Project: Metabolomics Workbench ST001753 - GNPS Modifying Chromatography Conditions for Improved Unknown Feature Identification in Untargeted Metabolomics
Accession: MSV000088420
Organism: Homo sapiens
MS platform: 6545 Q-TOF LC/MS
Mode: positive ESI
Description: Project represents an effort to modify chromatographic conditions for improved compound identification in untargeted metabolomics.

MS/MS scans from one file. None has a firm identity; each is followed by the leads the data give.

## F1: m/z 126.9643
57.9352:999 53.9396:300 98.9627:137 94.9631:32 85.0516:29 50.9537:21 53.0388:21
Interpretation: Likely inorganic or metal-containing ion. (p = 0.80)

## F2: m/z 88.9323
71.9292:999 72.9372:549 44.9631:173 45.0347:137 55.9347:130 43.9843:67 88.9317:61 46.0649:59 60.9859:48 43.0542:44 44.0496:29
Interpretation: Likely inorganic or metal-containing ion. (p = 0.80)

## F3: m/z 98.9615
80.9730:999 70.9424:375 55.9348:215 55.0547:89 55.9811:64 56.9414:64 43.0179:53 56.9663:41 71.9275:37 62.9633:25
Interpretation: Likely inorganic or metal-containing ion. (p = 0.80)

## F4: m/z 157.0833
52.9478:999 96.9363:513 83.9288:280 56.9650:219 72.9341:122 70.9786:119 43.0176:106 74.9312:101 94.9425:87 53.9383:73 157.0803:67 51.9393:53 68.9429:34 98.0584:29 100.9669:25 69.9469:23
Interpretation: Likely inorganic or metal-containing ion. (p = 0.80)

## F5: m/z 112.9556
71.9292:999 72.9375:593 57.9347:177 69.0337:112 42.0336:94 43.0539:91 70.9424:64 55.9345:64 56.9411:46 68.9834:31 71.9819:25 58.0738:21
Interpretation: Likely inorganic or metal-containing ion. (p = 0.80)

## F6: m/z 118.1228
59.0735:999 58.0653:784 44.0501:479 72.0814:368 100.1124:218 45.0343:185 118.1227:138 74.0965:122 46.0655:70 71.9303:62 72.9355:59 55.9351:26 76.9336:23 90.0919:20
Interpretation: Likely N,N-Diethylethanolamine, CCN(CC)CCO (C6H15NO, [M+H]+). Class: Organonitrogen compounds. (p = 0.80).
Candidates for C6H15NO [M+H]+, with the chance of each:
N,N-Diethylethanolamine, CCN(CC)CCO, p=0.80
something else, p=0.20
Peak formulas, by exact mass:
m/z 44.0501 C2H6N+ (C4H10O lost)
m/z 45.0343 C2H5O+ (C4H11N lost)
m/z 46.0655 C2H8N+ (C4H8O lost)
m/z 58.0653 C3H8N+ (C3H8O lost)
m/z 72.0814 C4H10N+ (C2H6O lost)
m/z 74.0965 C4H12N+ (C2H4O lost)
m/z 100.1124 C6H14N+ (H2O lost)
m/z 118.1227 precursor

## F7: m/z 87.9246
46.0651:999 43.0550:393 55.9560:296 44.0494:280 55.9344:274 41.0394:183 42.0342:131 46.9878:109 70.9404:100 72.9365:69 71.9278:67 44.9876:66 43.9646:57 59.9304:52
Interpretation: Unknown.

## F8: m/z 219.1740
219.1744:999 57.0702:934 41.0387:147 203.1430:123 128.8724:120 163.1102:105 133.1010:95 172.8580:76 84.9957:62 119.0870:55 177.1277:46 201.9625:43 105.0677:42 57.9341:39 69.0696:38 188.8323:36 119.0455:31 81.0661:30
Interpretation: Ion formula probably C15H23O+. This spectrum alone may not be enough to confirm it. (p = 0.82).
Candidates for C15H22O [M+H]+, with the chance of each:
C=C1C=C(C(C)(C)C)C(=O)C(C(C)(C)C)=C1, p=0.13
3,5-Di-tert-butylbenzaldehyde, CC(C)(C)c1cc(C=O)cc(C(C)(C)C)c1, p=0.04
something else, p=0.83
Peak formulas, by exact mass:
m/z 41.0387 C3H5+ (C12H18O lost)
m/z 57.0702 C4H9+ (C11H14O lost)
m/z 69.0696 C5H9+ (C10H14O lost)
m/z 133.1010 C10H13+ (C5H10O lost)
m/z 177.1277 C12H17O+ (C3H6 lost)
m/z 203.1430 C14H19O+ (CH4 lost)
m/z 219.1744 precursor

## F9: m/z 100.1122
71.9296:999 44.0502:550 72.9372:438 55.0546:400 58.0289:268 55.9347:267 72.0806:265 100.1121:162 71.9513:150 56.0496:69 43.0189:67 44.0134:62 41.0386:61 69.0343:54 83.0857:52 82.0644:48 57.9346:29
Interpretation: Likely formula C6H13N ([M+H]+, ion C6H14N+). Some main peaks are unassigned, so the spectrum may be mixed.

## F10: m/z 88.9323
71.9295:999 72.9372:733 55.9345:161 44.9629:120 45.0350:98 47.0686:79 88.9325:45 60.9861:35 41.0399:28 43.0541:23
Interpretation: Likely inorganic or metal-containing ion. (p = 0.80)

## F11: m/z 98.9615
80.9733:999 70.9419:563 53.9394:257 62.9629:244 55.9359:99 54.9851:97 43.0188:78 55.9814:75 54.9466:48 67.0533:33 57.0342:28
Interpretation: Likely inorganic or metal-containing ion. (p = 0.80)

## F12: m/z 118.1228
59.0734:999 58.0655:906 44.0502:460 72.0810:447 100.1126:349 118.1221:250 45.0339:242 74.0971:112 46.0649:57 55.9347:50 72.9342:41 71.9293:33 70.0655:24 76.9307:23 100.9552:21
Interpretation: Likely N,N-Diethylethanolamine, CCN(CC)CCO (C6H15NO, [M+H]+). Class: Organonitrogen compounds. (p = 0.80).
Candidates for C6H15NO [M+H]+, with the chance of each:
N,N-Diethylethanolamine, CCN(CC)CCO, p=0.80
something else, p=0.20
Peak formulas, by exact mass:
m/z 44.0502 C2H6N+ (C4H10O lost)
m/z 45.0339 C2H5O+ (C4H11N lost)
m/z 46.0649 C2H8N+ (C4H8O lost)
m/z 58.0655 C3H8N+ (C3H8O lost)
m/z 72.0810 C4H10N+ (C2H6O lost)
m/z 74.0971 C4H12N+ (C2H4O lost)
m/z 100.1126 C6H14N+ (H2O lost)
m/z 118.1221 precursor

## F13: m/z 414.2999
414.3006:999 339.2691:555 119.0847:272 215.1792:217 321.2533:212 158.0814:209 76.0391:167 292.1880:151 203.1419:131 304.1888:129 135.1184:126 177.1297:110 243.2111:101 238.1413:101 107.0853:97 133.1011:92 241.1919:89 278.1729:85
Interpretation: Likely glycodeoxycholic acid, CC(CCC(=O)NCC(=O)O)C1CCC2C3CCC4CC(O)CCC4(C)C3CC(O)C12C (C26H43NO5, [M+H-2H2O]+). Class: Steroids and steroid derivatives. (p = 0.78).
Candidates, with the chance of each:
glycodeoxycholic acid, CC(CCC(=O)NCC(=O)O)C1CCC2C3CCC4CC(O)CCC4(C)C3CC(O)C12C as [M+H-2H2O]+, p=0.78
Glycoursodeoxycholic acid, CC(CCC(=O)NCC(=O)O)C1CCC2C3C(O)CC4CC(O)CCC4(C)C3CCC12C as [M+H-2H2O]+, p=0.07
CC(CCC(=O)NCC(=O)O)C1CCC2C3CC=C4CC(O)CCC4(C)C3CCC12C as [M+H-H2O]+, p=0.03
something else, p=0.12
Peak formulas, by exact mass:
m/z 76.0391 C2H6NO2+
m/z 107.0853 C8H11+
m/z 119.0847 C9H11+
m/z 133.1011 C10H13+
m/z 158.0814 C7H12NO3+ (*C(C)CCC(=O)NCC(=O)O)
m/z 203.1419 C14H19O+
m/z 215.1792 C16H23+ (C10H17NO3 lost)
m/z 243.2111 C18H27+ (C8H13NO3 lost)
m/z 278.1729 C16H24NO3+ (C10H16 lost)
m/z 304.1888 C18H26NO3+ (C8H14 lost)
m/z 339.2691 C24H35O+ (C2H5NO2 lost)
m/z 414.3006 precursor

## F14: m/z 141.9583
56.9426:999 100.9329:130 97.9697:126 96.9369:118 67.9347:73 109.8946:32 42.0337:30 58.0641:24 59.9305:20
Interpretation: Likely inorganic or metal-containing ion. (p = 0.80)

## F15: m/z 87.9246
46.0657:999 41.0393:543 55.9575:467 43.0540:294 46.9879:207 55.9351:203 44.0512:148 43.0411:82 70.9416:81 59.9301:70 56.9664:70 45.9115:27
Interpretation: Unassigned.

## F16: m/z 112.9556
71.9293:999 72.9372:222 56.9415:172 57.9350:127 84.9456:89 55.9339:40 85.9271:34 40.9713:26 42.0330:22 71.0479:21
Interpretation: Likely inorganic or metal-containing ion. (p = 0.80)

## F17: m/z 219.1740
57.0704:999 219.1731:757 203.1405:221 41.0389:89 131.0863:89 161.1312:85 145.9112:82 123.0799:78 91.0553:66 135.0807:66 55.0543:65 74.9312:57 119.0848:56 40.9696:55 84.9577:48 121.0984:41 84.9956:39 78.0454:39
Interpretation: Ion formula probably C15H23O+. This spectrum alone may not be enough to confirm it. (p = 0.79).
Candidates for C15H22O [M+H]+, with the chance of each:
3,5-Di-tert-butylbenzaldehyde, CC(C)(C)c1cc(C=O)cc(C(C)(C)C)c1, p=0.36
something else, p=0.64
Peak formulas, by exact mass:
m/z 41.0389 C3H5+ (C12H18O lost)
m/z 55.0543 C4H7+ (C11H16O lost)
m/z 57.0704 C4H9+ (C11H14O lost)
m/z 119.0848 C9H11+ (C6H12O lost)
m/z 123.0799 C8H11O+ (C7H12 lost)
m/z 135.0807 C9H11O+ (C6H12 lost)
m/z 161.1312 C12H17+ (C3H6O lost)
m/z 219.1731 precursor

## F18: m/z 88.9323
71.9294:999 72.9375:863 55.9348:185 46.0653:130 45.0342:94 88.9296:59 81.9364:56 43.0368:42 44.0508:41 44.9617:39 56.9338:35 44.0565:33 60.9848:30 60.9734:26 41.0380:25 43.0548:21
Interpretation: Likely inorganic or metal-containing ion. (p = 0.80)

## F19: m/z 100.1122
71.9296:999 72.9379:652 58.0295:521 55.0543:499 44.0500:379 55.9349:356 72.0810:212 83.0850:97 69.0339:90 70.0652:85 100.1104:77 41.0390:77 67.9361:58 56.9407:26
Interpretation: Likely formula C6H13N ([M+H]+, ion C6H14N+). Some main peaks are unassigned, so the spectrum may be mixed.

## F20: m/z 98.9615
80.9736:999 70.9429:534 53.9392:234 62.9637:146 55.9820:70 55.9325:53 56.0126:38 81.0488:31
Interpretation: Likely inorganic or metal-containing ion. (p = 0.80)

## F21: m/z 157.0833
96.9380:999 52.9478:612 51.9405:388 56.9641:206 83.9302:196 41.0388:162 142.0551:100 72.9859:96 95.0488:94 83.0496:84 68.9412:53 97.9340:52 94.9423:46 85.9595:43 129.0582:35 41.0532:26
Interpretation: Likely inorganic or metal-containing ion. (p = 0.80)

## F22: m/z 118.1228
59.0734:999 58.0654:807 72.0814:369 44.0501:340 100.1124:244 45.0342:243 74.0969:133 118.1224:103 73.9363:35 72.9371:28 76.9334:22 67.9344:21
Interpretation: Likely N,N-Diethylethanolamine, CCN(CC)CCO (C6H15NO, [M+H]+). Class: Organonitrogen compounds. (p = 0.80).
Candidates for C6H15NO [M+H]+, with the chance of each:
N,N-Diethylethanolamine, CCN(CC)CCO, p=0.80
something else, p=0.20
Peak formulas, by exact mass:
m/z 44.0501 C2H6N+ (C4H10O lost)
m/z 45.0342 C2H5O+ (C4H11N lost)
m/z 58.0654 C3H8N+ (C3H8O lost)
m/z 72.0814 C4H10N+ (C2H6O lost)
m/z 74.0969 C4H12N+ (C2H4O lost)
m/z 100.1124 C6H14N+ (H2O lost)
m/z 118.1224 precursor

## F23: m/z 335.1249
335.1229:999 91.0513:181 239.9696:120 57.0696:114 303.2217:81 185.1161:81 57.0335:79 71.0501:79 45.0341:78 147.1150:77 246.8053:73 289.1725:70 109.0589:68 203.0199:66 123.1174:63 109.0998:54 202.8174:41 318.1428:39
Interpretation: Tentatively Benzyl butyl phthalate, CCCCOC(=O)c1ccccc1C(=O)OCc1ccccc1 or a related isomer (C19H20O4, [M+Na]+).

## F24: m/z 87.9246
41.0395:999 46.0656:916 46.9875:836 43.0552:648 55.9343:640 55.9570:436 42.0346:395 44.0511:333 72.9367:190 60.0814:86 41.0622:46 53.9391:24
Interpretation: Unassigned.

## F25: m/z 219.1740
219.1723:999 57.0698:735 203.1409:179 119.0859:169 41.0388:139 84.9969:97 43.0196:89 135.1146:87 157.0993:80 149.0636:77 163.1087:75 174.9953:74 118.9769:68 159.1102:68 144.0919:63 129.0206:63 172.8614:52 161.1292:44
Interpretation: Likely formula C15H22O ([M+H]+, ion C15H23O+). (p = 0.81).
Peak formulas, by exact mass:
m/z 41.0388 C3H5+ (C12H18O lost)
m/z 57.0698 C4H9+ (C11H14O lost)
m/z 119.0859 C9H11+ (C6H12O lost)
m/z 219.1723 precursor
